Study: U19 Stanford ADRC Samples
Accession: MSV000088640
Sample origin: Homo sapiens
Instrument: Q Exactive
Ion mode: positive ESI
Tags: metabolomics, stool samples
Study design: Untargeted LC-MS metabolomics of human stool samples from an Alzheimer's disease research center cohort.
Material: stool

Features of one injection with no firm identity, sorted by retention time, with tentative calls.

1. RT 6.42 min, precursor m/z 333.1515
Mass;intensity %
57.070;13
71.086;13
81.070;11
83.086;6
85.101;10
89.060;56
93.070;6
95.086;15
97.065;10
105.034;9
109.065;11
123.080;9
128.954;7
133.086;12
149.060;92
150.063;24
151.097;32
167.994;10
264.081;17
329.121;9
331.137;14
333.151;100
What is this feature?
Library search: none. No confident formula. Low-mass fragments fit 151.097 C6H15O4+, 133.086 C6H13O3+, 123.080 C8H11O+, 109.065 C7H9O+, 97.065 C6H9O+, 95.086 C7H11+, 93.070 C7H9+, 89.060 C4H9O2+, 85.101 C6H13+, 83.086 C6H11+, 81.070 C6H9+, 71.086 C5H11+, 57.070 C4H9+. Often a marker: 89.060 (polyethylene glycol unit); isomers are possible.

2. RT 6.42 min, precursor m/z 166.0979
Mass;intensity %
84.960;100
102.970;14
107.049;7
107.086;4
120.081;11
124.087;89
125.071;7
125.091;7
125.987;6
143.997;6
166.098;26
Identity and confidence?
C8H12N3O+; most likely C8H11N3O as [M+H]+. No structure assigned.

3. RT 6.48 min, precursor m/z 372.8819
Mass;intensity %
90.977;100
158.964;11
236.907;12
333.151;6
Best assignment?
Likely inorganic or metal-containing ion.

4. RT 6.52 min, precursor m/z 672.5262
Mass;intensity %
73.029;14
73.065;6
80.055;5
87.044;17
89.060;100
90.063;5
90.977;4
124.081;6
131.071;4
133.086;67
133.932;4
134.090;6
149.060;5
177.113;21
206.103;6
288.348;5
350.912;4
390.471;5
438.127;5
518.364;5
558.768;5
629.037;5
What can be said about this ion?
[M+NH4]+ of C34H70O11; a weak lead is CCCCCCCCCCCCCCOCCOCCOCCOCCOCCOCCOCCOCCOCCOCCO or something close to it. Class: Organooxygen compounds.
Ranked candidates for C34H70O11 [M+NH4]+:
- CCCCCCCCCCCCCCOCCOCCOCCOCCOCCOCCOCCOCCOCCOCCO, p=0.64
- other, p=0.36
Assigned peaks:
- 73.029 C3H5O2+
- 73.065 C4H9O+
- 87.044 C4H7O2+
- 89.060 C4H9O2+
- 131.071 C6H11O3+
- 133.086 C6H13O3+
- 149.060 C9H9O2+
- 177.113 C8H17O4+
- 206.103 C8H16NO5+

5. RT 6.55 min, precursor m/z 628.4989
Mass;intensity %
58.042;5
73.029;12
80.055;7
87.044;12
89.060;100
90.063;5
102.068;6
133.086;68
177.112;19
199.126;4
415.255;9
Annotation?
[M+NH4]+ of C32H66O10; a weak lead is CCCCCCCCCCCCCCOCCOCCOCCOCCOCCOCCOCCOCCOCCO or something close to it.
Ranked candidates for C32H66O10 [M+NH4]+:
- CCCCCCCCCCCCCCOCCOCCOCCOCCOCCOCCOCCOCCOCCO, p=0.64
- other, p=0.36
Assigned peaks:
- 73.029 C3H5O2+
- 87.044 C4H7O2+
- 89.060 C4H9O2+
- 133.086 C6H13O3+
- 177.112 C8H17O4+
- 415.255 C18H39O10+

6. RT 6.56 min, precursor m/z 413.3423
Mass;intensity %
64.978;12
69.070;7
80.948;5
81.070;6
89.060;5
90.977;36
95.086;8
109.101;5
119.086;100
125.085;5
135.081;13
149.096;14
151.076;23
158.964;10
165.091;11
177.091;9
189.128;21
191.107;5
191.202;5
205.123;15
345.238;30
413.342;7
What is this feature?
C28H45O2+; most likely C28H44O2 as [M+H]+. No structure assigned.
Ranked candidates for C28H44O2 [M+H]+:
- CC(C)=CCCC(C)CCCC(C)=CCCC1(C)CCc2cc(O)c(C)c(C)c2O1, p=0.24
- CC(=CCCC1(C)CCc2c(C)c(O)cc(C)c2O1)CCC=C(C)CCCC(C)C, p=0.21
- C=CC(C(C)CCC=C(C)CCCC(C)C)C1(C)CCc2c(C)c(O)cc(C)c2O1, p=0.04
- other, p=0.51
Assigned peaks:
- 69.070 C5H9+
- 81.070 C6H9+
- 95.086 C7H11+
- 109.101 C8H13+
- 119.086 C9H11+
- 135.081 C9H11O+
- 149.096 C10H13O+
- 151.076 C9H11O2+
- 165.091 C10H13O2+
- 177.091 C11H13O2+
- 189.128 C13H17O+
- 191.107 C12H15O2+
- 205.123 C13H17O2+
- 413.342 C28H45O2+ (precursor)

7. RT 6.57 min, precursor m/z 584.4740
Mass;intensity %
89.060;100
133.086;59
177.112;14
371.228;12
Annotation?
[M+NH4]+ of C30H62O9; a weak lead is CCCCCCCCCCCCCCOCCOCCOCCOCCOCCOCCOCCOCCO or something close to it.
Ranked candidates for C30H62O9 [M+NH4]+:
- CCCCCCCCCCCCCCOCCOCCOCCOCCOCCOCCOCCOCCO, p=0.58
- other, p=0.42
Assigned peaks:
- 89.060 C4H9O2+
- 133.086 C6H13O3+
- 177.112 C8H17O4+
- 371.228 C16H35O9+

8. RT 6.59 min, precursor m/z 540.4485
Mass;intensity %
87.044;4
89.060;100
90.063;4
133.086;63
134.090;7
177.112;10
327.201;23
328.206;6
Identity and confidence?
[M+NH4]+ of C28H58O8; a weak lead is CCCCCCCCCCCCCCOCCOCCOCCOCCOCCOCCOCCO or something close to it. Class: Organooxygen compounds.
Ranked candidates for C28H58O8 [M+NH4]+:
- CCCCCCCCCCCCCCOCCOCCOCCOCCOCCOCCOCCO, p=0.59
- other, p=0.41
Assigned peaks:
- 87.044 C4H7O2+
- 327.201 C14H31O8+

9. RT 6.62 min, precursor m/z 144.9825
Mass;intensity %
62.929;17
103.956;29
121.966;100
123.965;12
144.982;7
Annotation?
Likely inorganic or metal-containing ion.

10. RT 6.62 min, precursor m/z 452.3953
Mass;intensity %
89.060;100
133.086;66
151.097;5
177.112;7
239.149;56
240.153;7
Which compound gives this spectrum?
[M+NH4]+ of C24H50O6; probably CCCCCCCCCCCCCCOCCOCCOCCOCCOCCO or a near isomer.
Ranked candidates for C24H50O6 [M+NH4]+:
- CCCCCCCCCCCCCCOCCOCCOCCOCCOCCO, p=0.75
- other, p=0.25
Assigned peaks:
- 151.097 C6H15O4+
- 239.149 C10H23O6+

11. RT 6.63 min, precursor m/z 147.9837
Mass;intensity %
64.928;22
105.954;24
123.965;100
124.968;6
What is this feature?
Likely inorganic or metal-containing ion.

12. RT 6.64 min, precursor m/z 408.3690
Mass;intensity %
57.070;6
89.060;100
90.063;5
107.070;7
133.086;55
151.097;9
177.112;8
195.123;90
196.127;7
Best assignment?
[M+NH4]+ of C22H46O5; a weak lead is 2-[2-[2-(2-tetradecoxyethoxy)ethoxy]ethoxy]ethanol, CCCCCCCCCCCCCCOCCOCCOCCOCCO or something close to it.
Ranked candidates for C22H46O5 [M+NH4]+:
- 2-[2-[2-(2-tetradecoxyethoxy)ethoxy]ethoxy]ethanol, CCCCCCCCCCCCCCOCCOCCOCCOCCO, p=0.64
- other, p=0.36
Assigned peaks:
- 57.070 C4H9+
- 107.070 C4H11O3+
- 151.097 C6H15O4+
- 195.123 C8H19O5+

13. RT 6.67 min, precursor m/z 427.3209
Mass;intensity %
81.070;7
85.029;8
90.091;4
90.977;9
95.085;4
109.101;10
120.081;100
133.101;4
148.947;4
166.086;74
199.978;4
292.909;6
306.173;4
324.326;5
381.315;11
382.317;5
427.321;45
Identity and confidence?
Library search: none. No confident formula. Neutral losses: CH2O2 to 381.315. Low-mass fragments fit 120.081 C8H10N+, 109.101 C8H13+, 85.029 C4H5O2+, 81.070 C6H9+. Often a marker: 120.081 (phenylalanine immonium); isomers are possible.

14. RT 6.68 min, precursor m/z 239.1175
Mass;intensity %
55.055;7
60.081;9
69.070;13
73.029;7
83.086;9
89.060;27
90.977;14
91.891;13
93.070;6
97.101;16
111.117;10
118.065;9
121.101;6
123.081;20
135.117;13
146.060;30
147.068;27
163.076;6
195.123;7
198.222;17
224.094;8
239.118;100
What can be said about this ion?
Ion formula probably C15H15N2O+. This spectrum alone may not be enough to confirm it.

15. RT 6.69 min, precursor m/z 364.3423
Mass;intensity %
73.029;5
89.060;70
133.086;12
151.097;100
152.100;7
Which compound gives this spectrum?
[M+NH4]+ of C20H42O4; a weak lead is 2-[2-(2-tetradecoxyethoxy)ethoxy]ethanol, CCCCCCCCCCCCCCOCCOCCOCCO or something close to it.
Ranked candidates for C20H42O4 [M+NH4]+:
- 2-[2-(2-tetradecoxyethoxy)ethoxy]ethanol, CCCCCCCCCCCCCCOCCOCCOCCO, p=0.52
- 2-[2-(2-tetradecan-2-yloxyethoxy)ethoxy]ethanol, CCCCCCCCCCCCC(C)OCCOCCOCCO, p=0.05
- other, p=0.43
Assigned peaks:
- 73.029 C3H5O2+
- 151.097 C6H15O4+

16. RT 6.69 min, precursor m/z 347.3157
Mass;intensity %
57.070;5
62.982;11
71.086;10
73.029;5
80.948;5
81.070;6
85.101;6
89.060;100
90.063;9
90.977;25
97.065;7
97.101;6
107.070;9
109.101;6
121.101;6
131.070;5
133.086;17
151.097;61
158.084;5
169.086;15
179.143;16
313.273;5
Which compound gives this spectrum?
[M+H]+ of C20H42O4; probably 2-[2-(2-tetradecoxyethoxy)ethoxy]ethanol, CCCCCCCCCCCCCCOCCOCCOCCO or a near isomer.
Ranked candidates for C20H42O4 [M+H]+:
- 2-[2-(2-tetradecoxyethoxy)ethoxy]ethanol, CCCCCCCCCCCCCCOCCOCCOCCO, p=0.70
- other, p=0.30
Assigned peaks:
- 57.070 C4H9+
- 71.086 C5H11+
- 73.029 C3H5O2+
- 81.070 C6H9+
- 85.101 C6H13+
- 97.065 C6H9O+
- 97.101 C7H13+
- 107.070 C4H11O3+
- 109.101 C8H13+
- 121.101 C9H13+
- 131.070 C6H11O3+
- 151.097 C6H15O4+
- 179.143 C12H19O+
- 313.273 C19H37O3+ (loss of CH6O)

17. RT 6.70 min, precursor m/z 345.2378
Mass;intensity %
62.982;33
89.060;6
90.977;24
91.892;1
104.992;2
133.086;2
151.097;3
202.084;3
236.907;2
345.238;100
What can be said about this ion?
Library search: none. No confident formula. Low-mass fragments fit 151.097 C6H15O4+, 89.060 C4H9O2+. Often a marker: 89.060 (polyethylene glycol unit); isomers are possible.

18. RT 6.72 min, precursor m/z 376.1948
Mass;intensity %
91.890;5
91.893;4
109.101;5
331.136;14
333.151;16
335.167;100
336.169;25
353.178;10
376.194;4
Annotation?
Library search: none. Ranked ion formulas (unconfirmed): C21H30NO3S+ (score 0.13, explains 60%). Neutral losses: C2H7N to 331.136. Low-mass fragments fit 109.101 C8H13+.

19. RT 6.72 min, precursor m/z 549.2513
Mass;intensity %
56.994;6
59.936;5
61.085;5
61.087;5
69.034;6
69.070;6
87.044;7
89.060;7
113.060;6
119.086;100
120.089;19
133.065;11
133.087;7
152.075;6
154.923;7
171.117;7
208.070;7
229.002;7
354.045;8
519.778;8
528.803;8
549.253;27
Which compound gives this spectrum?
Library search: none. No confident formula. Low-mass fragments fit 171.117 C13H15+, 133.087 C6H13O3+, 119.086 C9H11+, 113.060 C6H9O2+, 89.060 C4H9O2+, 87.044 C4H7O2+, 69.070 C5H9+, 69.034 C4H5O+.

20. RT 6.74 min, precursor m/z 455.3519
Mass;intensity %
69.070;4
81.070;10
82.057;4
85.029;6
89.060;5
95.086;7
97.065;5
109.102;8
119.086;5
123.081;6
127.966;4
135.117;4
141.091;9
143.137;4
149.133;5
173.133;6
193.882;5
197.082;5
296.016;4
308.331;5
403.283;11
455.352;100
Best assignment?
Ion formula probably C30H47O3+.
Ranked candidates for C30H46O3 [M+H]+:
- CC(C)=CC=CC(C)C1CCC2(C)C3C=CC45OC(O)C3(CCC12C)C4CCC(O)C5(C)C, p=0.14
- Elemonic acid, CC(C)=CCCC(C(=O)O)C1CCC2(C)C3=C(CCC12C)C1(C)CCC(=O)C(C)(C)C1CC3, p=0.04
- other, p=0.82
Assigned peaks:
- 69.070 C5H9+
- 81.070 C6H9+
- 85.029 C4H5O2+
- 95.086 C7H11+
- 97.065 C6H9O+
- 109.102 C8H13+
- 119.086 C9H11+
- 123.081 C8H11O+
- 135.117 C10H15+
- 141.091 C8H13O2+
- 149.133 C11H17+
- 173.133 C13H17+
- 455.352 C30H47O3+ (precursor)

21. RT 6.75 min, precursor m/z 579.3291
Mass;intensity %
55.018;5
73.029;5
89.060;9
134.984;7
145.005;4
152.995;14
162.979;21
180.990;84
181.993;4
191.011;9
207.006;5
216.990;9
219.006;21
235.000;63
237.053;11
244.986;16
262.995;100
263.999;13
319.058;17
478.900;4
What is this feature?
C28H52O10P+; most likely C28H51O10P as [M+H]+. No structure assigned.
Ranked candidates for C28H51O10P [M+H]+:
- CCCCOC(=O)CC(C(=O)OCCCC)P(=O)(OCCCC)C(CC(=O)OCCCC)C(=O)OCCCC (in silico), p=0.18
- other, p=0.82
Assigned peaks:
- 55.018 C3H3O+
- 73.029 C3H5O2+
- 89.060 C4H9O2+
- 134.984 C3H4O4P+
- 145.005 C5H6O3P+
- 152.995 C3H6O5P+
- 162.979 C4H4O5P+
- 180.990 C4H6O6P+
- 191.011 C6H8O5P+
- 207.006 C6H8O6P+
- 216.990 C7H6O6P+
- 219.006 C7H8O6P+
- 235.000 C7H8O7P+
- 237.053 C8H14O6P+
- 244.986 C8H6O7P+
- 262.995 C8H8O8P+

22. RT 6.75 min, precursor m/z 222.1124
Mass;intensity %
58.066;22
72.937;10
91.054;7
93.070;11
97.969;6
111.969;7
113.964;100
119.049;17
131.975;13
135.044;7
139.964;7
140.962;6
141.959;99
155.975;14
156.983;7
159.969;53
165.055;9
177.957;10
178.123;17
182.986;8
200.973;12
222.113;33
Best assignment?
Ion formula probably C12H16NO3+. Much of the strong signal is not assigned to this ion.
